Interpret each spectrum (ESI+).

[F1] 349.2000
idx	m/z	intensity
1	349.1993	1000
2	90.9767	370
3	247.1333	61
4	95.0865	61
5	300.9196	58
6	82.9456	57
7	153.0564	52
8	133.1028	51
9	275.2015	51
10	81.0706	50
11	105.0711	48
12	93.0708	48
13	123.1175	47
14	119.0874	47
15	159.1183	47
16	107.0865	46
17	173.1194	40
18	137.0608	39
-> Best ion formula, uncertain: C20H29O5+. A better scan would help confirm this. It comes off at 228 s.

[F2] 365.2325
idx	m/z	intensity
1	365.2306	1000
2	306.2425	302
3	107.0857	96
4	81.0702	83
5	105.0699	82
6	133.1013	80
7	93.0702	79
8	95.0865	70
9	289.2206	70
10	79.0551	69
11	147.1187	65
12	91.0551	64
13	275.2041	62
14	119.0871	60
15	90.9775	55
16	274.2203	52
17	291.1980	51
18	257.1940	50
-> Ion formula C21H33O5+; adduct and structure open. A better scan would help confirm this. It comes off at 236 s.

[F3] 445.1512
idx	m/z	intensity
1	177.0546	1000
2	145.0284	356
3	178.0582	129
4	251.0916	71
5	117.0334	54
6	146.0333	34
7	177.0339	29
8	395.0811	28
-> [M+H]+ of C23H24O9; best candidate, uncertain: Diferuloyl glycerol, COc1cc(C=CC(=O)OCC(O)COC(=O)C=Cc2ccc(O)c(OC)c2)ccc1O. Confidence 0.61. It comes off at 231 s.
Possible structures for C23H24O9 [M+H]+ (probability): Diferuloyl glycerol, COc1cc(C=CC(=O)OCC(O)COC(=O)C=Cc2ccc(O)c(OC)c2)ccc1O, p=61%; 1,2-diferuloyl-glycerol, COc1cc(C=CC(=O)OCC(CO)OC(=O)C=Cc2ccc(O)c(OC)c2)ccc1O, p=26%; other, p=13%
Peaks: 251.0916 C13H15O5+; 177.0546 C10H9O3+; 145.0284 C9H5O2+; 117.0334 C8H5O+

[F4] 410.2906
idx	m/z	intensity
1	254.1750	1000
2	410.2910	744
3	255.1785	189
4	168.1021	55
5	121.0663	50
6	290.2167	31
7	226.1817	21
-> Best ion formula, uncertain: C23H40NO5+. A better scan would help confirm this. Confidence 0.76. It comes off at 227 s.
Peaks: 410.2910 C23H40NO5+ (precursor); 254.1750 C14H24NO3+; 168.1021 C9H14NO2+

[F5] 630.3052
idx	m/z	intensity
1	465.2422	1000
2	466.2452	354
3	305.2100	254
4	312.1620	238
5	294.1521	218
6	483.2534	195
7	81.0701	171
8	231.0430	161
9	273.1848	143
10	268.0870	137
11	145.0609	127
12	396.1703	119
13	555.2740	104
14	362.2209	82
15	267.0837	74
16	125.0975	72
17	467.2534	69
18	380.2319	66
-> Neutral losses: C2H5NO2 to 555.2740. By mass alone: 145.0609 C5H9N2O3+, 81.0701 C6H9+. Formula: undetermined. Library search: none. It comes off at 227 s.

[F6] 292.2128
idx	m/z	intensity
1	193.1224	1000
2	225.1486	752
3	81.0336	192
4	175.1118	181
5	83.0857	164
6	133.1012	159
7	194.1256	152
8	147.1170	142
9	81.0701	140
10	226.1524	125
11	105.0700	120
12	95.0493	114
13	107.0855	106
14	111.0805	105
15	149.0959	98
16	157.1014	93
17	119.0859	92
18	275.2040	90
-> By mass alone: 83.0857 C6H11+, 81.0701 C6H9+, 81.0336 C5H5O+. Ranked ion formulas (unconfirmed): C14H30NO5+ 0.25. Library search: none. It comes off at 230 s.

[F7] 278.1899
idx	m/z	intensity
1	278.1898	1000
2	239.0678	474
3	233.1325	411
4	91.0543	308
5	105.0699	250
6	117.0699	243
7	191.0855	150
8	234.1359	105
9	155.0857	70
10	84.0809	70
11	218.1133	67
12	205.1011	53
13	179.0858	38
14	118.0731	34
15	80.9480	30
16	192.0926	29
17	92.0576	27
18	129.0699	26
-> Ion formula C20H24N+; adduct and structure open. Confidence 1.00. It comes off at 232 s.
Peaks: 278.1898 C20H24N+ (precursor); 233.1325 C18H17+; 205.1011 C16H13+; 191.0855 C15H11+; 179.0858 C14H11+; 155.0857 C12H11+; 129.0699 C10H9+; 117.0699 C9H9+; 105.0699 C8H9+; 91.0543 C7H7+; 84.0809 C5H10N+

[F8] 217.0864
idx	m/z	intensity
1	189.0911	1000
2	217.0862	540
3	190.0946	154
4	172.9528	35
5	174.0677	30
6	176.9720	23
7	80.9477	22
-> Best ion formula, uncertain: C13H13O3+. Confidence 0.63. It comes off at 237 s.
Peaks: 217.0862 C13H13O3+ (precursor); 189.0911 C12H13O2+

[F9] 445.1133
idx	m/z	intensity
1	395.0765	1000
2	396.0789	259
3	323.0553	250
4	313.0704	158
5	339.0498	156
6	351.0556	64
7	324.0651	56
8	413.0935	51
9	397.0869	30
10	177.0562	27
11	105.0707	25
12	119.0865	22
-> Best ion formula, uncertain: C22H21O10+. Confidence 0.68. It comes off at 237 s.
Peaks: 395.0765 C21H15O8+; 339.0498 C18H11O7+; 323.0553 C18H11O6+; 313.0704 C17H13O6+

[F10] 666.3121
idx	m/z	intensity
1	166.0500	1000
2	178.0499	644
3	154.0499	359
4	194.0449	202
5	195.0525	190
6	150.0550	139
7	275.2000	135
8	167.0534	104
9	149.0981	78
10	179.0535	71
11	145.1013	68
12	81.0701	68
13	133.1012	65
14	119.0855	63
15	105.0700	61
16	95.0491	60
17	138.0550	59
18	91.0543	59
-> By mass alone: 154.0499 C7H8NO3+, 145.1013 C11H13+, 138.0550 C7H8NO2+, 133.1012 C10H13+, 119.0855 C9H11+, 105.0700 C8H9+, 95.0491 C6H7O+, 91.0543 C7H7+, 81.0701 C6H9+. Formula: undetermined. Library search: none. It comes off at 229 s.

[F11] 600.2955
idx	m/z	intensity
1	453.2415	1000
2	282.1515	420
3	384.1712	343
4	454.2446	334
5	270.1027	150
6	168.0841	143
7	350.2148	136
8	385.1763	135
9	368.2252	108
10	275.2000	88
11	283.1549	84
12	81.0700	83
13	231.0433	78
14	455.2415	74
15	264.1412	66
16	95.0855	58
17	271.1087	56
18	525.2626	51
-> Best ion formula, uncertain: C28H46N3O9S+. A better scan would help confirm this. Confidence 0.67. It comes off at 232 s.
Peaks: 525.2626 C26H41N2O7S+; 453.2415 C23H37N2O5S+; 384.1712 C18H28N2O5S+•; 368.2252 C20H34NO3S+; 350.2148 C20H32NO2S+; 282.1515 C15H24NO2S+; 275.2000 C18H27O2+; 270.1027 C18H12N3+; 264.1412 C15H22NOS+; 168.0841 C9H14NS+; 95.0855 C7H11+; 81.0700 C6H9+

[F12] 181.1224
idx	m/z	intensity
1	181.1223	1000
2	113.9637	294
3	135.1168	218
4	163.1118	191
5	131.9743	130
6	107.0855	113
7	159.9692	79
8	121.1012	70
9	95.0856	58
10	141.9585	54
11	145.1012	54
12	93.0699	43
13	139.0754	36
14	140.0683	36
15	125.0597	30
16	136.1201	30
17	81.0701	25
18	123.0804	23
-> Likely formula C11H16O2 ([M+H]+, ion C11H17O2+). Confidence 0.90. It comes off at 230 s.
Peaks: 181.1223 C11H17O2+ (precursor); 163.1118 C11H15O+; 145.1012 C11H13+; 139.0754 C8H11O2+; 135.1168 C10H15+; 125.0597 C7H9O2+; 123.0804 C8H11O+; 121.1012 C9H13+; 107.0855 C8H11+; 95.0856 C7H11+; 93.0699 C7H9+; 81.0701 C6H9+

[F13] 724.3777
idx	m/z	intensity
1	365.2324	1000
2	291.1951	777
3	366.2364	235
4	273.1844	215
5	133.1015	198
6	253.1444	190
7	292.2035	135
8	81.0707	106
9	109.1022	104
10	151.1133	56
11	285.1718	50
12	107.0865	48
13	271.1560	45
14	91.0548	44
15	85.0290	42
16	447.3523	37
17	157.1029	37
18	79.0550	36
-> Best ion formula, uncertain: C33H58NO16+. This ion alone may not settle the call. Confidence 0.58. It comes off at 237 s.
Peaks: 365.2324 C21H33O5+; 292.2035 C18H28O3+•; 291.1951 C18H27O3+; 273.1844 C18H25O2+; 253.1444 C14H21O4+; 133.1015 C10H13+; 107.0865 C8H11+; 91.0548 C7H7+; 85.0290 C4H5O2+; 81.0707 C6H9+

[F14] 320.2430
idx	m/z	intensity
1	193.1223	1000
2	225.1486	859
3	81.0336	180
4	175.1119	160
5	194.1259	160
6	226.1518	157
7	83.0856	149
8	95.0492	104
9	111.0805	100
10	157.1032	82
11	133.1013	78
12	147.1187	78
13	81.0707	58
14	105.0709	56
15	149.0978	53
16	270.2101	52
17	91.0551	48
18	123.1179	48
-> Best ion formula, uncertain: C16H34NO5+. This spectrum alone may not be enough to confirm it. Confidence 0.76. It comes off at 228 s.
Peaks: 225.1486 C13H21O3+; 175.1119 C12H15O+; 133.1013 C10H13+; 111.0805 C7H11O+; 105.0709 C8H9+; 95.0492 C6H7O+; 91.0551 C7H7+; 83.0856 C6H11+; 81.0707 C6H9+; 81.0336 C5H5O+

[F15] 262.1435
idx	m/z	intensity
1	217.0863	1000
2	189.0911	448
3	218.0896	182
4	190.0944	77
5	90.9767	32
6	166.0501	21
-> Best ion formula, uncertain: C15H20NO3+. Confidence 0.80. It comes off at 234 s.
Peaks: 217.0863 C13H13O3+; 189.0911 C12H13O2+

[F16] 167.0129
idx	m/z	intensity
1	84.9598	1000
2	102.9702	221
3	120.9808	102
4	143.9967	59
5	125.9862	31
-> Likely inorganic or metal-containing ion. Confidence 0.80. It comes off at 232 s.

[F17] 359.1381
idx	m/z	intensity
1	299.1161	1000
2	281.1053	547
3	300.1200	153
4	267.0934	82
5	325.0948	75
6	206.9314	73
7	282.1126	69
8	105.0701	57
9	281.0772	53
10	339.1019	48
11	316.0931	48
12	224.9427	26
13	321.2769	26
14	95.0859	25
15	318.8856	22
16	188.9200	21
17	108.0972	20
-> Neutral losses: C2H4O2 to 299.1161. By mass alone: 105.0701 C8H9+. Formula: undetermined. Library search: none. It comes off at 231 s.

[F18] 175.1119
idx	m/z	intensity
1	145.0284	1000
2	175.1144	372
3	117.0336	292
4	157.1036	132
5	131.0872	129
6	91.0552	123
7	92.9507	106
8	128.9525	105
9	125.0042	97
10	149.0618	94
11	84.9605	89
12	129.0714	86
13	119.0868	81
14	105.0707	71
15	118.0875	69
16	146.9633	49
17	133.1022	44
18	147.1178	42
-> Ion formula C12H15O+; adduct and structure open. Possibly formed in the source. Some main peaks are unassigned, so the spectrum may be mixed. It comes off at 230 s.

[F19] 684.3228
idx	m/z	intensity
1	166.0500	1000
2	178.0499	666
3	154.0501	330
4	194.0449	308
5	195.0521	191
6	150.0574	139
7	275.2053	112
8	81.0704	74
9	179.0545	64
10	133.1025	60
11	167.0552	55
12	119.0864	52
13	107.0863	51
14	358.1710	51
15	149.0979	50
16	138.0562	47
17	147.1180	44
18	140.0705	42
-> By mass alone: 154.0501 C7H8NO3+, 81.0704 C6H9+. Formula: undetermined. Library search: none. It comes off at 230 s.

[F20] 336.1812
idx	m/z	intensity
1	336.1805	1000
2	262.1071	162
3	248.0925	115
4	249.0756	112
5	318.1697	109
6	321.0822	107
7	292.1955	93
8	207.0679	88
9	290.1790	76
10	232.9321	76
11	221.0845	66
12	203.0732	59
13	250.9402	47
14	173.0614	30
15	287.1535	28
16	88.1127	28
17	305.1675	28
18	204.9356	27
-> Likely formula C18H25NO5 ([M+H]+, ion C18H26NO5+). It comes off at 238 s.

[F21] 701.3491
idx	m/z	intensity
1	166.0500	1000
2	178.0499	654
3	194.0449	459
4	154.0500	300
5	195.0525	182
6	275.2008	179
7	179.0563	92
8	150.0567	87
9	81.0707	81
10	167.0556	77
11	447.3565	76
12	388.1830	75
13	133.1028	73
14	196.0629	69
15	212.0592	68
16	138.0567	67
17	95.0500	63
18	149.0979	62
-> By mass alone: 154.0500 C7H8NO3+. Ranked ion formulas (unconfirmed): C40H47F2N4O5+ 0.43. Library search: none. It comes off at 229 s.

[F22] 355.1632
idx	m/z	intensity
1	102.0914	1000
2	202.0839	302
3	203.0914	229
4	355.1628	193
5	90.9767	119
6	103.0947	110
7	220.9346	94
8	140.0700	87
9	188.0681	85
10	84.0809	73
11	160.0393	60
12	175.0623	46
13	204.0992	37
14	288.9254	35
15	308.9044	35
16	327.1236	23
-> By mass alone: 102.0914 C5H12NO+, 84.0809 C5H10N+. Formula: undetermined. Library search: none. It comes off at 234 s.

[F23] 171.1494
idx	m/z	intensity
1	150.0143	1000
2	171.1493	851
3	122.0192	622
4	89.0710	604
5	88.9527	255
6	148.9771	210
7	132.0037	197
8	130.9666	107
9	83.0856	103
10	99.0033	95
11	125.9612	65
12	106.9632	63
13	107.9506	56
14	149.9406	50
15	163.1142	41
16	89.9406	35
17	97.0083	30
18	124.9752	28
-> Best ion formula, uncertain: C9H19N2O+. This spectrum alone may not be enough to confirm it. Some main peaks are unassigned, so the spectrum may be mixed. It comes off at 230 s.

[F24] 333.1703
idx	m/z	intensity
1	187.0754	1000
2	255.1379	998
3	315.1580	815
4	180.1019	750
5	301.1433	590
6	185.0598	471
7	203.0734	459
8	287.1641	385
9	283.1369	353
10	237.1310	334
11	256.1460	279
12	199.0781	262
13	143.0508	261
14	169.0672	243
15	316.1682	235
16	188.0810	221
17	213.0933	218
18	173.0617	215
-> Likely formula C19H24O5 ([M+H]+, ion C19H25O5+). Confidence 0.89. It comes off at 236 s.
Peaks: 316.1682 C19H24O4+•; 315.1580 C19H23O4+; 301.1433 C18H21O4+; 287.1641 C18H23O3+; 256.1460 C17H20O2+•; 255.1379 C17H19O2+; 187.0754 C12H11O2+; 185.0598 C12H9O2+

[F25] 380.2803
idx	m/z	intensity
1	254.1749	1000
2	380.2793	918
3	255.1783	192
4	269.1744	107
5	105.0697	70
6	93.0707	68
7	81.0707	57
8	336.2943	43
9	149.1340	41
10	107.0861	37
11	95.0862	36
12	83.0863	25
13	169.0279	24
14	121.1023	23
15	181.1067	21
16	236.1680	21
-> Best ion formula, uncertain: C22H38NO4+. Confidence 0.63. It comes off at 233 s.
Peaks: 380.2793 C22H38NO4+ (precursor); 269.1744 C15H25O4+; 254.1749 C14H24NO3+; 105.0697 C8H9+; 93.0707 C7H9+; 81.0707 C6H9+

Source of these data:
Organism: Zea mays with Bacillus subtilis
Acquired on: Q-Exactive
Preparation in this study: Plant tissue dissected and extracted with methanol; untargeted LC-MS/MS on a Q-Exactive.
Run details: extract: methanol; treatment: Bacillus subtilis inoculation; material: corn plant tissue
Title: Corn-Bacillus Interaction V
